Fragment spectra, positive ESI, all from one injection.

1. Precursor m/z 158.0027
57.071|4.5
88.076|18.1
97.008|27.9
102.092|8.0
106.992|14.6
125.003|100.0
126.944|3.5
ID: No annotation. RT = 22.3 min

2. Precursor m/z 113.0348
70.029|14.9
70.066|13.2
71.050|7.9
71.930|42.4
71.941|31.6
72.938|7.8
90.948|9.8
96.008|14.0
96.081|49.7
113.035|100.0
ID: Ion formula probably C4H5N2O2+. RT = 10.8 min

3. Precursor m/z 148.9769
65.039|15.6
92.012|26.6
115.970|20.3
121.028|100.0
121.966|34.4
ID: Mass differences fit HCN to 121.966. RT = 12.8 min

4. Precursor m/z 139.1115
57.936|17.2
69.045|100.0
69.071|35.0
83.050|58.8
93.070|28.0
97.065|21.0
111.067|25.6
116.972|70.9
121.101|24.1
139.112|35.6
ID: Composition C9H15O+; not identified further. RT = 20.1 min

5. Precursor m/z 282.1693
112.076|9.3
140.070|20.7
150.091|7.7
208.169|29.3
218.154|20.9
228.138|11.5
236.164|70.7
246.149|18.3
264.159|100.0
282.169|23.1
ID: Likely formula C15H23NO4 ([M+H]+, ion C15H24NO4+). RT = 11.6 min

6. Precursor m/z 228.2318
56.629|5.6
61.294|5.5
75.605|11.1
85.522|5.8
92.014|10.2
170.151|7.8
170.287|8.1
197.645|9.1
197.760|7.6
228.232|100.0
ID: Ion formula probably C14H30NO+. This scan alone may not settle the call. RT = 20.0 min

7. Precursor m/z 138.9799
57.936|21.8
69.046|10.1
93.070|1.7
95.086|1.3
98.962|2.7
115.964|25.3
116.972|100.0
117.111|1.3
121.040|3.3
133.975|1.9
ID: Reads as inorganic or metal-containing ion. Confidence 0.80. RT = 16.9 min

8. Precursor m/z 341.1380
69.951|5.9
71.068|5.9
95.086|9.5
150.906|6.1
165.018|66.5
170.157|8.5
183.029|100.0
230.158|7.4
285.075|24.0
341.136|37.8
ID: Likely 6-Prenylnaringenin, CC(C)=CCc1c(O)cc2c(c1O)C(=O)CC(c1ccc(O)cc1)O2 or a close isomer (C20H20O5, [M+H]+). Class: Flavonoids. Confidence 0.87. RT = 25.2 min.
Peak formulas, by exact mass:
  95.086: C7H11+
  165.018: C8H5O4+
  183.029: C8H7O5+
  341.136: C20H21O5+ (precursor)
Candidates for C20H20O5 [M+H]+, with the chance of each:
  30% 8-Prenylnaringenin, CC(C)=CCc1c(O)cc(O)c2c1OC(c1ccc(O)cc1)CC2=O
  21% 6-Prenylnaringenin, CC(C)=CCc1c(O)cc2c(c1O)C(=O)CC(c1ccc(O)cc1)O2
  49% something else

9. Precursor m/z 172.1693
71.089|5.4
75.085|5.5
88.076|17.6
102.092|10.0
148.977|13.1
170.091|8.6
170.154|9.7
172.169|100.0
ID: Likely formula C10H21NO ([M+H]+, ion C10H22NO+). RT = 25.5 min

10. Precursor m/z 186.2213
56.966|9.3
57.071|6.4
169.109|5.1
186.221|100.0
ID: Composition C12H28N+; not identified further. RT = 21.2 min

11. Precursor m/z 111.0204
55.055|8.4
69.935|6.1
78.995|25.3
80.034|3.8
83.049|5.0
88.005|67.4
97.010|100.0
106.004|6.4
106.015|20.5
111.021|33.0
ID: Mass differences fit CH4O to 78.995. RT = 20.4 min

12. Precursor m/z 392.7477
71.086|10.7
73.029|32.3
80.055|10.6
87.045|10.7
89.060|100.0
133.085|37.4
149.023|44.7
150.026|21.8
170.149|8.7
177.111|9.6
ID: Small ions: 149.023 C8H5O3+, 89.060 C4H9O2+, 87.045 C4H7O2+, 73.029 C3H5O2+. Commonly read as 149.023 (phthalate), 89.060 (polyethylene glycol unit), though other structures fit. RT = 13.0 min

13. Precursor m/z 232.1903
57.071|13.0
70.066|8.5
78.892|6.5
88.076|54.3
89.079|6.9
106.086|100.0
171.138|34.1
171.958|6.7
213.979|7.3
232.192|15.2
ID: Tentatively N,N-bis(2-hydroxyethyl)octanamide, CCCCCCCC(=O)N(CCO)CCO (C12H25NO3, [M+H]+). Class: Fatty Acyls. Confidence 0.55. RT = 16.9 min.
Peak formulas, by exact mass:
  57.071: C4H9+
  70.066: C4H8N+
  88.076: C4H10NO+
  106.086: C4H12NO2+
  171.138: C10H19O2+
  232.192: C12H26NO3+ (precursor)
Candidates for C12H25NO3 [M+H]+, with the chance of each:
  55% N,N-bis(2-hydroxyethyl)octanamide, CCCCCCCC(=O)N(CCO)CCO
  45% something else

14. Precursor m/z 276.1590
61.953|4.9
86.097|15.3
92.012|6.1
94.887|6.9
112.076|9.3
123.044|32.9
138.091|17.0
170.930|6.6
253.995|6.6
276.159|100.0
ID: Likely formula C16H21NO3 ([M+H]+, ion C16H22NO3+). Confidence 0.84. RT = 17.3 min.
Peak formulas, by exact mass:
  86.097: C5H12N+
  112.076: C6H10NO+
  123.044: C7H7O2+
  138.091: C8H12NO+
  276.159: C16H22NO3+ (precursor)
Candidates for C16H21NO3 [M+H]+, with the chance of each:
  12% O=C(C=CCCc1ccc(O)c(O)c1)N1CCCCC1 (in silico)
  4% O=C(C=CCCc1cc(O)cc(O)c1)N1CCCCC1 (in silico)
  84% something else

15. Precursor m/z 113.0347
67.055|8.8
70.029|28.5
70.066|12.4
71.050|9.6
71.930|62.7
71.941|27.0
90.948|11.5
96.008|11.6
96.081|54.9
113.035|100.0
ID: Ion formula probably C4H5N2O2+. RT = 16.1 min

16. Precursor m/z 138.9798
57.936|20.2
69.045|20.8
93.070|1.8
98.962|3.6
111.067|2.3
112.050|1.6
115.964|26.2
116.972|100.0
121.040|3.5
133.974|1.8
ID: Reads as inorganic or metal-containing ion. Confidence 0.80. RT = 21.9 min

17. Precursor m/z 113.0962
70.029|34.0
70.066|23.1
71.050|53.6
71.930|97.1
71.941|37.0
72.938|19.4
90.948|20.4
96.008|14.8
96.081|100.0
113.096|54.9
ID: Mass differences fit C3H6 to 71.050. RT = 12.2 min

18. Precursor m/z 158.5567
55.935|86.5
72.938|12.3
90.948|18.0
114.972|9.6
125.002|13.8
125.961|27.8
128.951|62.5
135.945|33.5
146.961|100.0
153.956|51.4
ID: Reads as inorganic or metal-containing ion. Confidence 0.80. RT = 14.9 min

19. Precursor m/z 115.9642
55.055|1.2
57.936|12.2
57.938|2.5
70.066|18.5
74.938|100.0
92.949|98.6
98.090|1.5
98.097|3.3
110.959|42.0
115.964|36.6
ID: Reads as inorganic or metal-containing ion. Confidence 0.80. RT = 16.9 min

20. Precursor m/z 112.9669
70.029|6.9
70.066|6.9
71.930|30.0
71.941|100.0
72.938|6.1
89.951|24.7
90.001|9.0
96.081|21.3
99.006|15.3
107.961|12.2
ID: Reads as inorganic or metal-containing ion. This scan alone may not settle the call. Confidence 0.78. RT = 21.9 min

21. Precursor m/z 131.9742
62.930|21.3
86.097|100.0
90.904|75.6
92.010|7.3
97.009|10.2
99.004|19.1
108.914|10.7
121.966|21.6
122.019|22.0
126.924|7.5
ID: Reads as inorganic or metal-containing ion. This scan alone may not settle the call. Confidence 0.75. RT = 18.1 min

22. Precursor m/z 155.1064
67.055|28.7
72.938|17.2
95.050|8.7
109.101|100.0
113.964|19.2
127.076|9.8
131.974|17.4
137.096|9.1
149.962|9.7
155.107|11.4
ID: Likely formula C9H14O2 ([M+H]+, ion C9H15O2+). Confidence 0.87. RT = 13.8 min.
Peak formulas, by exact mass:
  67.055: C5H7+
  95.050: C6H7O+
  109.101: C8H13+
  127.076: C7H11O2+
  137.096: C9H13O+
  155.107: C9H15O2+ (precursor)

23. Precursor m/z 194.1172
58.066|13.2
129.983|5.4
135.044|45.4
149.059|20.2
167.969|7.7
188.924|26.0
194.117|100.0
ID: Tentatively (4-carboxyphenyl)methyl-trimethylazanium, C[N+](C)(C)Cc1ccc(C(=O)O)cc1 (C11H16NO2, [M]+). Confidence 0.64. RT = 20.1 min.
Peak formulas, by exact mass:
  58.066: C3H8N+
  135.044: C8H7O2+
  149.059: C9H9O2+
  194.117: C11H16NO2+ (precursor)
Candidates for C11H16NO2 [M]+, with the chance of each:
  64% (4-carboxyphenyl)methyl-trimethylazanium, C[N+](C)(C)Cc1ccc(C(=O)O)cc1
  3% (3-carboxyphenyl)methyl-trimethylazanium, C[N+](C)(C)Cc1cccc(C(=O)O)c1
  33% something else

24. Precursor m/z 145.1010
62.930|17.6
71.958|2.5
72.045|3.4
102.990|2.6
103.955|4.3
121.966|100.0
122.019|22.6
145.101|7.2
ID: Composition C11H13+; not identified further. May be an in-source fragment. Much of the strong signal is not assigned to this ion. RT = 21.7 min

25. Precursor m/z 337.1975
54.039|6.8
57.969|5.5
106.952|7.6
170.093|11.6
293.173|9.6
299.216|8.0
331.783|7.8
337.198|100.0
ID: Tentatively C1CN(c2nc(N3CCOCC3)nc(N3CCOCC3)n2)CCO1 (C15H24N6O3, [M+H]+). RT = 18.7 min

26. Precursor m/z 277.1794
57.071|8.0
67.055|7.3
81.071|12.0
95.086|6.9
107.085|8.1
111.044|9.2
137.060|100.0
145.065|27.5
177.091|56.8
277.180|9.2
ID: [M+H]+ of C17H24O3; a weak lead is shogaol, CCCCCC=CC(=O)CCc1ccc(O)c(OC)c1 or something close to it. Class: Phenols. Confidence 0.63. RT = 24.0 min.
Peak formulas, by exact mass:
  57.071: C4H9+
  67.055: C5H7+
  81.071: C6H9+
  95.086: C7H11+
  107.085: C8H11+
  111.044: C6H7O2+
  137.060: C8H9O2+
  145.065: C10H9O+
  177.091: C11H13O2+
  277.180: C17H25O3+ (precursor)

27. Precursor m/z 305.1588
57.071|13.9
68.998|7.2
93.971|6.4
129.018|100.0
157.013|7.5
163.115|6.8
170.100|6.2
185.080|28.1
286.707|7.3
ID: [M+H]+ of C14H24O7; a weak lead is 5-butoxy-3-butoxycarbonyl-3-hydroxy-5-oxopentanoic acid, CCCCOC(=O)CC(O)(CC(=O)O)C(=O)OCCCC or something close to it. Class: Carboxylic acids and derivatives. Confidence 0.52. RT = 23.1 min.
Peak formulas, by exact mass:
  57.071: C4H9+
  68.998: C3HO2+
  129.018: C5H5O4+
  157.013: C6H5O5+
  185.080: C9H13O4+
Candidates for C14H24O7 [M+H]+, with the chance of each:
  36% 5-butoxy-3-butoxycarbonyl-3-hydroxy-5-oxopentanoic acid, CCCCOC(=O)CC(O)(CC(=O)O)C(=O)OCCCC
  22% 1,3-Dibutyl citrate, CCCCOC(=O)CC(O)(CC(=O)OCCCC)C(=O)O
  3% CCCCOC(=O)CC(O)(CC(=O)OCC)C(=O)OCC
  39% something else

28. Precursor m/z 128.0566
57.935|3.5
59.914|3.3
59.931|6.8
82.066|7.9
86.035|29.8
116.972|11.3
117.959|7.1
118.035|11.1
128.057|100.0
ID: [M+H]+ of C3H5N5O; a weak lead is Ammeline, Nc1nc(N)nc(O)n1 or something close to it. RT = 16.9 min

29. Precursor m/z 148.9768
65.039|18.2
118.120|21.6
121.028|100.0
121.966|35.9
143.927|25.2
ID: Mass differences fit HCN to 121.966. RT = 16.6 min

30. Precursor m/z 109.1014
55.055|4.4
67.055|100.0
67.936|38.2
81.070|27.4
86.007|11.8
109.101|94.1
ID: Mass differences fit C2H4 to 81.070, C3H6 to 67.055. Small ions: 81.070 C6H9+. RT = 13.3 min

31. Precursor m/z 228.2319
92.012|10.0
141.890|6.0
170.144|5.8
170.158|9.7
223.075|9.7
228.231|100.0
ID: Ion formula probably C14H30NO+. RT = 15.6 min

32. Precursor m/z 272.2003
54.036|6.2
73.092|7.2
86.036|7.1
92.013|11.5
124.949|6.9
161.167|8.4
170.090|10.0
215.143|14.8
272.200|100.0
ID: Tentatively Dextromethorphan, COc1ccc2c(c1)C13CCCCC1C(C2)N(C)CC3 (C18H25NO, [M+H]+). RT = 15.6 min

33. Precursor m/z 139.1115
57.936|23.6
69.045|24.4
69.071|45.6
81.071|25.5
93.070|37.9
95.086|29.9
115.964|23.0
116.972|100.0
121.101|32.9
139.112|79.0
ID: Composition C9H15O+; not identified further. Confidence 1.00. RT = 13.8 min.
Peak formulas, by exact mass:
  69.071: C5H9+
  81.071: C6H9+
  93.070: C7H9+
  95.086: C7H11+
  121.101: C9H13+
  139.112: C9H15O+ (precursor)

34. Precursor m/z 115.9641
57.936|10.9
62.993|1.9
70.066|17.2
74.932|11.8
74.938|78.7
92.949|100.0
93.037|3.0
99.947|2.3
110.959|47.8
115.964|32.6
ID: Reads as inorganic or metal-containing ion. Confidence 0.80. RT = 26.0 min

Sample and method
MS platform: Q Exactive
Method: iterative inclusion list acquisition
Material: sewage sludge
Dataset: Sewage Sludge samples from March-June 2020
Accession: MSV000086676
